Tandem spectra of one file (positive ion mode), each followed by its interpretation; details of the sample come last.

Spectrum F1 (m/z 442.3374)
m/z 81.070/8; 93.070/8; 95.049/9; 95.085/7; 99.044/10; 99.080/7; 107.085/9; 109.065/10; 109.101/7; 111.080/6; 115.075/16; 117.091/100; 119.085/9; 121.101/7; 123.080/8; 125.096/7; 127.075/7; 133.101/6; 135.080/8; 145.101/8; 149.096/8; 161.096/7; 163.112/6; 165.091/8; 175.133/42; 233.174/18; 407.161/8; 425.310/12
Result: Likely PPG (7), CC(O)COC(C)COC(C)COC(C)COC(C)COC(C)COC(C)CO or a close isomer (C21H44O8, [M+NH4]+). Likely class: Organooxygen compounds. (p = 0.78). RT = 7.1 min.
Candidates for C21H44O8 [M+NH4]+, with the chance of each: PPG (7), CC(O)COC(C)COC(C)COC(C)COC(C)COC(C)COC(C)CO 0.43; OCCCOCCCOCCCOCCCOCCCOCCCOCCCO 0.10; CC(O)COCC(C)OCC(C)OCC(C)OCC(C)OCC(C)OCC(C)O 0.07; other 0.40

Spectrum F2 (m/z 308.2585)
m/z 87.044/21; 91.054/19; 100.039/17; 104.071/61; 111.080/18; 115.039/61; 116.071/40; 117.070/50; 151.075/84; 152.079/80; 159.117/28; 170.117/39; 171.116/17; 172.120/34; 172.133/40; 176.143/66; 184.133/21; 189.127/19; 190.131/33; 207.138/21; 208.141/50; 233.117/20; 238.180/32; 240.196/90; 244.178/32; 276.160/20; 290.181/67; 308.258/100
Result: Tentative composition C19H34NO2+. (p = 0.74). RT = 7.2 min

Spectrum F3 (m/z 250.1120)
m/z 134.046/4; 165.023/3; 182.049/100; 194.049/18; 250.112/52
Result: [M+H]+ of C11H15N5S; best candidate, uncertain: N-(3-methylbut-2-enyl)-2-methylsulfanyl-7H-purin-6-amine, CSc1nc(NCC=C(C)C)c2[nH]cnc2n1. (p = 0.61). RT = 7.2 min.
Candidates for C11H15N5S [M+H]+, with the chance of each: N-(3-methylbut-2-enyl)-2-methylsulfanyl-7H-purin-6-amine, CSc1nc(NCC=C(C)C)c2[nH]cnc2n1 0.61; other 0.39

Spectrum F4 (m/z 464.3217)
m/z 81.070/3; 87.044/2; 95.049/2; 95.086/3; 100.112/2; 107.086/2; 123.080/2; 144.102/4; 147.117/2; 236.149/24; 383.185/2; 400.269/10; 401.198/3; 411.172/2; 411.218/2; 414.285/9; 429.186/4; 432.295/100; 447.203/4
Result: Tentative composition C23H46NO8+. (p = 0.57). RT = 7.2 min

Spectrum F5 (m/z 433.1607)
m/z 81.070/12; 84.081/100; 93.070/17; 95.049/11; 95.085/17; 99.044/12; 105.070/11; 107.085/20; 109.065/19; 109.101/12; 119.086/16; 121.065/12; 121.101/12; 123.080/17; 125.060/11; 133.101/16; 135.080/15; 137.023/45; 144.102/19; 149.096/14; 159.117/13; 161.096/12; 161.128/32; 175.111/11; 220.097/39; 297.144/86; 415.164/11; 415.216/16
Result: C21H25N2O8+; most likely C21H24N2O8 as [M+H]+. No structure assigned. (p = 0.75). RT = 7.2 min.
Candidates for C21H24N2O8 [M+H]+, with the chance of each: methyl (2S)-2,6-bis[(2,3-dihydroxybenzoyl)amino]hexanoate, COC(=O)C(CCCCNC(=O)c1cccc(O)c1O)NC(=O)c1cccc(O)c1O 0.38; 3,7-bis[(2,3-dihydroxybenzoyl)amino]heptanoic acid, O=C(O)CC(CCCCNC(=O)c1cccc(O)c1O)NC(=O)c1cccc(O)c1O 0.20; other 0.42

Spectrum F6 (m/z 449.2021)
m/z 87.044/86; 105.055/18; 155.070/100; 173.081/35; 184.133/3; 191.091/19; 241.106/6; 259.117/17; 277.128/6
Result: Tentatively CC(O)CC(=O)OC(C)CC(=O)OC(C)CC(=O)OC(C)CC(=O)OC(C)CC(=O)O or a related isomer (C20H32O11, [M+H]+). Likely class: Carboxylic acids and derivatives. (p = 0.51). RT = 7.2 min.
Candidates for C20H32O11 [M+H]+, with the chance of each: CC(O)CC(=O)OC(C)CC(=O)OC(C)CC(=O)OC(C)CC(=O)OC(C)CC(=O)O 0.31; other 0.69

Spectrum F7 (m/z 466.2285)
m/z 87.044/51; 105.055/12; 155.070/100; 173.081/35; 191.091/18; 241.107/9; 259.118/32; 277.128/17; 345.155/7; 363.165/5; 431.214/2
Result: Likely CC(O)CC(=O)OC(C)CC(=O)OC(C)CC(=O)OC(C)CC(=O)OC(C)CC(=O)O (C20H32O11, [M+NH4]+). Likely class: Carboxylic acids and derivatives. (p = 0.74). RT = 7.3 min.
Candidates for C20H32O11 [M+NH4]+, with the chance of each: CC(O)CC(=O)OC(C)CC(=O)OC(C)CC(=O)OC(C)CC(=O)OC(C)CC(=O)O 0.74; other 0.26

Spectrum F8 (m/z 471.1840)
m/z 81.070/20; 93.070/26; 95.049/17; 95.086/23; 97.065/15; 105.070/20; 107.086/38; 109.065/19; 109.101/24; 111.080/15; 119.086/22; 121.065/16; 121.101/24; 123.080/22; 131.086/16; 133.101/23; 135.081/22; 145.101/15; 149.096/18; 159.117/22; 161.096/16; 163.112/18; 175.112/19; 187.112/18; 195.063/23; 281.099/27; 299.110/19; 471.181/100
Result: C20H32NaO11+; most likely C20H32O11 as [M+Na]+. No structure assigned. A better scan would help confirm this. (p = 0.92). RT = 7.3 min.
Candidates for C20H32O11 [M+Na]+, with the chance of each: CC(O)CC(=O)OC(C)CC(=O)OC(C)CC(=O)OC(C)CC(=O)OC(C)CC(=O)O 0.34; COCOC(C=CC(=O)O)C(C)OC(=O)C=CC(OCOC)C(C)OC(=O)CC(C)O 0.03; other 0.63

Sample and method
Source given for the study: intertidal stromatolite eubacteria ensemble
Instrument: Q Exactive
Study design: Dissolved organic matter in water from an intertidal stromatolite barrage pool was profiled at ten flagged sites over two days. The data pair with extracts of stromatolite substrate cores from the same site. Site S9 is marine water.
Run details: setting: stromatolite barrage pool; material: pool water (dissolved organic matter); extract: methanol (100%); site: S10; method: C18 reverse phase, positive ESI, Q Exactive
Study: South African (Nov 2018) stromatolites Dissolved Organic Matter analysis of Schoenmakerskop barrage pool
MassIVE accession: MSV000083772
